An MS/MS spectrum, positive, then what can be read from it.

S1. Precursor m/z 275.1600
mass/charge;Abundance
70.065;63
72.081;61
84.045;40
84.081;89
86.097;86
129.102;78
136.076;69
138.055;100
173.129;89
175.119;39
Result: Ion formula probably C12H23N2O5+. Estimated probability 0.70. Elutes at 30 s.
Annotated peaks: 70.065 = C4H8N+ | 72.081 = C4H10N+ | 84.045 = C4H6NO+ | 84.081 = C5H10N+ | 86.097 = C5H12N+ | 129.102 = C6H13N2O+ | 136.076 = C8H10NO+ | 138.055 = C7H8NO2+ | 173.129 = C8H17N2O2+

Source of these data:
Sample origin: Rattus norvegicus
Acquired on: Q Exactive
Sample: material: feces
Title: ONR RatStudy
Tags: Sleep Deprivation
Repository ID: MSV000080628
